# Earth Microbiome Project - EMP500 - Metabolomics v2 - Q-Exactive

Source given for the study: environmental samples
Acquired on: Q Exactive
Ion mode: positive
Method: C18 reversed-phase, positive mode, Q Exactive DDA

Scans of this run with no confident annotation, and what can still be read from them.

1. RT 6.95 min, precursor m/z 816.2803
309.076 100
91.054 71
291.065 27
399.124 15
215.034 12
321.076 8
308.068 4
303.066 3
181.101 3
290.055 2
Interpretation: Tentative composition C50H42NO10+.
Candidates for C50H38O10 [M+NH4]+, with the chance of each: O=C(Cc1ccccc1)Oc1c(OC(=O)Cc2ccccc2)c(-c2ccc(O)cc2)c(OC(=O)Cc2ccccc2)c(OC(=O)Cc2ccccc2)c1-c1ccc(O)cc1: 0.45; something else: 0.55
Peak assignments: 91.054: C7H7+; 215.034: C12H7O4+; 291.065: C18H11O4+; 309.076: C18H13O5+; 321.076: C19H13O5+; 399.124: C25H19O5+

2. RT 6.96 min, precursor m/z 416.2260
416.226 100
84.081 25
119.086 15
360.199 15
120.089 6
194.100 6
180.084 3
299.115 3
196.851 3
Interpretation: Formula candidates: C24H34NO3S+ (score 0.17, explains 74%). Low-mass fragments fit 119.086 C9H11+, 84.081 C5H10N+. Often a marker: 84.081 (lysine or pipecolate immonium); isomers are possible.

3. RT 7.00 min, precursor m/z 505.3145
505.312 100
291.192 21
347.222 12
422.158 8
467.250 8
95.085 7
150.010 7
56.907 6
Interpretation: C27H46NaO7+; most likely C27H46O7 as [M+Na]+. No structure assigned. A better scan would help confirm this.
Peak assignments: 95.085: C7H11+; 291.192: C16H28NaO3+; 347.222: C21H31O4+ loss of C6H15NaO3; 505.312: precursor

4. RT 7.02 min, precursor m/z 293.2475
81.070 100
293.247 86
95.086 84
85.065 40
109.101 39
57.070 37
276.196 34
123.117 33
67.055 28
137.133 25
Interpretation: Tentatively the lipid FA 18:3 methyl ester (C19H32O2, [M+H]+).
Peak assignments: 57.070: C4H9+; 67.055: C5H7+; 81.070: C6H9+; 85.065: C5H9O+; 95.086: C7H11+ loss of C12H22O2; 109.101: C8H13+ loss of C11H20O2; 123.117: C9H15+ loss of C10H18O2; 137.133: C10H17+ loss of C9H16O2; 293.247: precursor

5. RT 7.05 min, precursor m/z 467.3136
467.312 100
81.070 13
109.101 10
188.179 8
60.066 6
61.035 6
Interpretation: Tentative composition C28H44NaO4+.
Peak assignments: 81.070: C6H9+; 109.101: C8H13+; 467.312: precursor

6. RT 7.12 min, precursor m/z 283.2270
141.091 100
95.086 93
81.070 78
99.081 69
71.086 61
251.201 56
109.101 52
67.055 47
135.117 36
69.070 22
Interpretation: Tentatively the lipid FA 16:2;O methyl ester (C17H30O3, [M+H]+).
Peak assignments: 67.055: C5H7+; 69.070: C5H9+; 71.086: C5H11+; 81.070: C6H9+; 95.086: C7H11+ loss of C10H20O3; 99.081: C6H11O+ loss of C11H20O2; 109.101: C8H13+ loss of C9H18O3; 135.117: C10H15+ loss of C7H16O3; 141.091: C8H13O2+ loss of C9H18O; 251.201: C16H27O2+ loss of CH4O

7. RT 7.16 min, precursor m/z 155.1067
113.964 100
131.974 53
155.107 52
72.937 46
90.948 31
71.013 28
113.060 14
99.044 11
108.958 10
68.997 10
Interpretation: C9H15O2+; most likely C9H14O2 as [M+H]+. No structure assigned. Much of the strong signal is not assigned to this ion.

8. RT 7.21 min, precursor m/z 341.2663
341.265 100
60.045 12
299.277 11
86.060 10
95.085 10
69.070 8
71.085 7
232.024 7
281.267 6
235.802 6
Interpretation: Composition C18H38NaO4+; not identified further. This ion alone may not settle the call.

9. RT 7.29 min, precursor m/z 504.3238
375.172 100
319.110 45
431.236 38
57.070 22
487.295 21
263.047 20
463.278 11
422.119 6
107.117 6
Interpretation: Tentatively CC(C)(C)c1cc2c(c(C(C)(C)C)c1)OP(=O)(O)Oc1c(cc(C(C)(C)C)cc1C(C)(C)C)C2 (C29H43O4P, [M+NH4]+).
Candidates for C29H43O4P [M+NH4]+, with the chance of each: CC(C)(C)c1cc2c(c(C(C)(C)C)c1)OP(=O)(O)Oc1c(cc(C(C)(C)C)cc1C(C)(C)C)C2: 0.62; something else: 0.38
Peak assignments: 57.070: C4H9+; 263.047: C13H12O4P+; 319.110: C17H20O4P+ loss of C12H27N; 375.172: C21H28O4P+ loss of C8H19N; 431.236: C25H36O4P+ loss of C4H11N

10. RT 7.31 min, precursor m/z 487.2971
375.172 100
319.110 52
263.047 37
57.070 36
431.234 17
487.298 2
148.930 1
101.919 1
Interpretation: Tentatively CC(C)(C)c1cc2c(c(C(C)(C)C)c1)OP(=O)(O)Oc1c(cc(C(C)(C)C)cc1C(C)(C)C)C2 (C29H43O4P, [M+H]+). Class: Organic phosphoric acids and derivatives.
Candidates for C29H43O4P [M+H]+, with the chance of each: CC(C)(C)c1cc2c(c(C(C)(C)C)c1)OP(=O)(O)Oc1c(cc(C(C)(C)C)cc1C(C)(C)C)C2: 0.54; CC(C)(C)c1ccc2c(C(C)(C)C)c1Cc1c(C(C)(C)C)ccc(c1C(C)(C)C)OP(=O)(O)O2: 0.04; COP1(=O)Oc2c(cc(C(C)(C)C)cc2C(C)(C)C)-c2cc(C(C)(C)C)cc(C(C)(C)C)c2O1: 0.04; CC(C)(C)c1cc2c(c(C(C)(C)C)c1)Cc1c(cc(C(C)(C)C)cc1C(C)(C)C)OP(=O)(O)O2: 0.04; something else: 0.34
Peak assignments: 57.070: C4H9+; 263.047: C13H12O4P+; 319.110: C17H20O4P+ loss of C12H24; 375.172: C21H28O4P+ loss of C8H16; 431.234: C25H36O4P+ loss of C4H8; 487.298: precursor

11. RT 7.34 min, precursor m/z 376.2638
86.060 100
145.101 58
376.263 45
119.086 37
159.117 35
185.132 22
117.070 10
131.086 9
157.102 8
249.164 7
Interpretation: Tentative composition C26H34NO+.
Peak assignments: 86.060: C4H8NO+; 117.070: C9H9+; 119.086: C9H11+; 131.086: C10H11+; 145.101: C11H13+; 157.102: C12H13+; 159.117: C12H15+; 185.132: C14H17+ loss of C12H17NO; 249.164: C19H21+ loss of C7H13NO; 376.263: precursor

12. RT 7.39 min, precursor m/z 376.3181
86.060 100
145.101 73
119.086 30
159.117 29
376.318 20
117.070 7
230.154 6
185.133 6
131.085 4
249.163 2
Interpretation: Low-mass fragments fit 159.117 C12H15+, 145.101 C11H13+, 119.086 C9H11+, 117.070 C9H9+, 86.060 C4H8NO+.

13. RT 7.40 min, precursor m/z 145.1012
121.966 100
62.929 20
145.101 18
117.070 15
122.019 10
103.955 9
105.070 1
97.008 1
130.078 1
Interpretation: Composition C11H13+; not identified further. A better scan would help confirm this. Much of the strong signal is not assigned to this ion.

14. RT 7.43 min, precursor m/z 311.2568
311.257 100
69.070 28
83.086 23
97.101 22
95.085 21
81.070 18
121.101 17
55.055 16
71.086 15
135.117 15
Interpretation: Tentatively the lipid MG 16:1 (C19H36O4, [M+H-H2O]+).
Peak assignments: 55.055: C4H7+; 69.070: C5H9+; 71.086: C5H11+; 81.070: C6H9+; 83.086: C6H11+; 95.085: C7H11+; 97.101: C7H13+; 121.101: C9H13+ loss of C10H22O3; 135.117: C10H15+ loss of C9H20O3; 311.257: precursor

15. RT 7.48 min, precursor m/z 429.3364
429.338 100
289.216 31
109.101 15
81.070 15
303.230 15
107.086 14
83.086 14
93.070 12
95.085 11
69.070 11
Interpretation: Tentatively 1alpha,25-dihydroxyvitamin D2, C=C1C(=CC=C2CCCC3(C)C2CCC3C(C)C=CC(C)C(C)(C)O)CC(O)CC1O (C28H44O3, [M+H]+). Class: Steroids and steroid derivatives.
Candidates for C28H44O3 [M+H]+, with the chance of each: 1alpha,25-dihydroxyvitamin D2, C=C1C(=CC=C2CCCC3(C)C2CCC3C(C)C=CC(C)C(C)(C)O)CC(O)CC1O: 0.67; 1alpha,24S-Dihydroxyvitamin D2, C=C1C(=CC=C2CCCC3(C)C2CCC3C(C)C=CC(C)(O)C(C)C)CC(O)CC1O: 0.11; Ergosterol peroxide, CC(C)C(C)C=CC(C)C1CCC2C1(C)CCC1C23C=CC2(CC(O)CCC12C)OO3: 0.03; something else: 0.19
Peak assignments: 69.070: C5H9+; 81.070: C6H9+; 83.086: C6H11+; 93.070: C7H9+; 95.085: C7H11+; 107.086: C8H11+; 109.101: C8H13+; 289.216: C19H29O2+ loss of C9H16O; 429.338: precursor

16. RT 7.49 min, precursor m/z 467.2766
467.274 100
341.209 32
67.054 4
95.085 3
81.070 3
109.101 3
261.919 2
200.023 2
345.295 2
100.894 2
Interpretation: Tentative composition C27H40NaO5+. This ion alone may not settle the call.
Peak assignments: 67.054: C5H7+; 81.070: C6H9+; 95.085: C7H11+; 109.101: C8H13+; 341.209: C20H30NaO3+ loss of C7H10O2; 467.274: precursor

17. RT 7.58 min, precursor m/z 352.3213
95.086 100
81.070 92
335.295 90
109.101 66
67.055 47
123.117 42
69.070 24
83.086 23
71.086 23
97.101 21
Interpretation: Tentatively the lipid FA 22:3 (C22H38O2, [M+NH4]+).
Peak assignments: 67.055: C5H7+; 69.070: C5H9+; 71.086: C5H11+; 81.070: C6H9+; 83.086: C6H11+; 95.086: C7H11+; 97.101: C7H13+; 109.101: C8H13+; 123.117: C9H15+; 335.295: C22H39O2+ loss of NH3

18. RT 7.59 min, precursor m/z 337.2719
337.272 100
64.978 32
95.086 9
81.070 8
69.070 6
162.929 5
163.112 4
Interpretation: Low-mass fragments fit 95.086 C7H11+, 81.070 C6H9+, 69.070 C5H9+.

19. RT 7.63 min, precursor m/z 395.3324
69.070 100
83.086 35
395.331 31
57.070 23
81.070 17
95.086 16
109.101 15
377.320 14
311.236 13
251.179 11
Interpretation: C28H43O+; most likely C28H42O as [M+H]+. No structure assigned. Class: Steroids and steroid derivatives.
Candidates, with the chance of each: CC(C)C(C)C=CC(C)C1CC=C2C3=C(CCC21C)C1(C)CCC(O)CC1=CC3 as [M+H]+: 0.20; Cerevisterol, CC(C)C(C)C=CC(C)C1CCC2C3=CC(O)C4(O)CC(O)CCC4(C)C3CCC21C as [M+H-2H2O]+: 0.14; something else: 0.66
Peak assignments: 57.070: C4H9+; 69.070: C5H9+; 81.070: C6H9+; 83.086: C6H11+; 95.086: C7H11+; 109.101: C8H13+; 251.179: C19H23+ loss of C9H20O; 311.236: C22H31O+ loss of C6H12; 377.320: C28H41+ loss of H2O; 395.331: precursor

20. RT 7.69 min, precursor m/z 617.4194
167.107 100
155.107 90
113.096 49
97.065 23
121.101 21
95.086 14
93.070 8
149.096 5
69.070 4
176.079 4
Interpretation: Formula candidates: C40H57O5+ (score 0.37, explains 89%). Low-mass fragments fit 167.107 C10H15O2+, 155.107 C9H15O2+, 121.101 C9H13+, 113.096 C7H13O+, 97.065 C6H9O+, 95.086 C7H11+, 93.070 C7H9+.

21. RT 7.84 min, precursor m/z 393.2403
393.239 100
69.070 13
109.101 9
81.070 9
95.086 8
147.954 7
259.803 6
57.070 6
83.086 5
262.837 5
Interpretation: Tentative composition C24H34NaO3+. This ion alone may not settle the call.
Peak assignments: 57.070: C4H9+; 69.070: C5H9+; 81.070: C6H9+; 83.086: C6H11+; 95.086: C7H11+; 109.101: C8H13+; 393.239: precursor

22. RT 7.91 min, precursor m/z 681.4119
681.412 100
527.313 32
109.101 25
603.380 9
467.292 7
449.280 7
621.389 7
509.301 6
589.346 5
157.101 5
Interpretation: Likely Fucoxanthin, CC(=O)OC1CC(C)(C)C(=C=CC(C)=CC=CC(C)=CC=CC=C(C)C=CC=C(C)C(=O)CC23OC2(C)CC(O)CC3(C)C)C(C)(O)C1 (C42H58O6, [M+Na]+). Class: Prenol lipids.
Candidates for C42H58O6 [M+Na]+, with the chance of each: Fucoxanthin, CC(=O)OC1CC(C)(C)C(=C=CC(C)=CC=CC(C)=CC=CC=C(C)C=CC=C(C)C(=O)CC23OC2(C)CC(O)CC3(C)C)C(C)(O)C1: 0.81; something else: 0.19
Peak assignments: 109.101: C8H13+; 157.101: C12H13+; 467.292: C31H40NaO2+; 527.313: C33H44NaO4+ loss of C9H14O2; 603.380: C40H52NaO3+ loss of C2H6O3; 681.412: precursor

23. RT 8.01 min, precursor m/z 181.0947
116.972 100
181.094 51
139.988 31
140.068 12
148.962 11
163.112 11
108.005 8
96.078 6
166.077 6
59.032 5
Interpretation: Tentative composition C7H14N2NaO2+. Much of the strong signal is not assigned to this ion.

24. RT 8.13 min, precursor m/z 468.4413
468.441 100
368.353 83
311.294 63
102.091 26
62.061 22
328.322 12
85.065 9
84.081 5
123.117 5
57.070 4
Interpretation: [M+H]+ of C29H57NO3; probably CCCCCCCCCCCCCCCCCC(=O)OCCN1C(C)(C)CC(O)CC1(C)C or a near isomer. Class: Fatty Acyls.
Candidates for C29H57NO3 [M+H]+, with the chance of each: CCCCCCCCCCCCCCCCCC(=O)OCCN1C(C)(C)CC(O)CC1(C)C: 0.72; something else: 0.28
Peak assignments: 57.070: C4H9+; 62.061: C2H8NO+; 84.081: C5H10N+; 85.065: C5H9O+; 102.091: C5H12NO+; 123.117: C9H15+; 311.294: C20H39O2+ loss of C9H19NO; 328.322: C20H42NO2+ loss of C9H16O; 368.353: C23H46NO2+ loss of C6H12O; 468.441: precursor

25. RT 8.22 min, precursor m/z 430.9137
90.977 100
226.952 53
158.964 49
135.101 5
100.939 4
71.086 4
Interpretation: Reads as salt cluster ion (C6H6O12Na7+).

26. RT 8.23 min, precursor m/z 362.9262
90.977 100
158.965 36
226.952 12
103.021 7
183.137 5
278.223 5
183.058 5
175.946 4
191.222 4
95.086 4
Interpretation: Reads as salt cluster ion (C5H5O10Na6+).

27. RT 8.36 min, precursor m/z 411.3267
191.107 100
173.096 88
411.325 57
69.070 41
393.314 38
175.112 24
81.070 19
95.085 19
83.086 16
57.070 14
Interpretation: Composition C28H43O2+; not identified further. Class: Steroids and steroid derivatives.
Candidates, with the chance of each: Ergosterol peroxide, CC(C)C(C)C=CC(C)C1CCC2C1(C)CCC1C23C=CC2(CC(O)CCC12C)OO3 as [M+H-H2O]+: 0.26; C=C(CCC(C)C1CCC2C3=C(CCC21C)C1(C)CCC(O)CC1=CC3=O)C(C)C as [M+H]+ (in silico): 0.12; something else: 0.62
Peak assignments: 57.070: C4H9+; 69.070: C5H9+; 81.070: C6H9+; 83.086: C6H11+; 95.085: C7H11+; 173.096: C12H13O+; 175.112: C12H15O+; 191.107: C12H15O2+; 411.325: precursor

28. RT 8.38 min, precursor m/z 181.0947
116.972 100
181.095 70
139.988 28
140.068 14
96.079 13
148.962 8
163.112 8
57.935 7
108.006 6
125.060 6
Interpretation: Tentative composition C7H14N2NaO2+. Much of the strong signal is not assigned to this ion.

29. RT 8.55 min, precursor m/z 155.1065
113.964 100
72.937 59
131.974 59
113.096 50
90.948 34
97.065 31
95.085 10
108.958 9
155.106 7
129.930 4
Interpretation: C9H15O2+; most likely C9H14O2 as [M+H]+. No structure assigned. Much of the strong signal is not assigned to this ion.

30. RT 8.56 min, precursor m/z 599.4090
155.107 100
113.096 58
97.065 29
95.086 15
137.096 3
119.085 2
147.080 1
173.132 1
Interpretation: Tentative composition C40H55O4+.
Peak assignments: 95.086: C7H11+; 97.065: C6H9O+; 113.096: C7H13O+; 155.107: C9H15O2+

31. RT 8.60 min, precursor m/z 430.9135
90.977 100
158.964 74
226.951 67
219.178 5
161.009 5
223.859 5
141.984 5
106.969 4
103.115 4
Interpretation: Reads as salt cluster ion (C6H6O12Na7+).

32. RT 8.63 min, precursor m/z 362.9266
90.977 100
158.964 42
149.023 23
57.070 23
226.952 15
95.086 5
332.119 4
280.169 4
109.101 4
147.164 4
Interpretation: Reads as salt cluster ion (C5H5O10Na6+).

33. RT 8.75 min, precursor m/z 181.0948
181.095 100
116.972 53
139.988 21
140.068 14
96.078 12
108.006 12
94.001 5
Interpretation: Tentative composition C7H14N2NaO2+.

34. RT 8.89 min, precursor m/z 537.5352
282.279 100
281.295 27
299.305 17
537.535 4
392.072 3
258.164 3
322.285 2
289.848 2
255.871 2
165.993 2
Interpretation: [M+H]+ of C34H68N2O2; probably N-[2-(hexadecanoylamino)ethyl]hexadecanamide, CCCCCCCCCCCCCCCC(=O)NCCNC(=O)CCCCCCCCCCCCCCC or a near isomer. Class: Fatty Acyls.
Candidates for C34H68N2O2 [M+H]+, with the chance of each: N-[2-(hexadecanoylamino)ethyl]hexadecanamide, CCCCCCCCCCCCCCCC(=O)NCCNC(=O)CCCCCCCCCCCCCCC: 0.72; 2-hexyl-N-[2-(2-hexyldecanoylamino)ethyl]decanamide, CCCCCCCCC(CCCCCC)C(=O)NCCNC(=O)C(CCCCCC)CCCCCCCC: 0.04; something else: 0.24
Peak assignments: 281.295: C18H37N2+; 282.279: C18H36NO+; 299.305: C18H39N2O+; 537.535: precursor
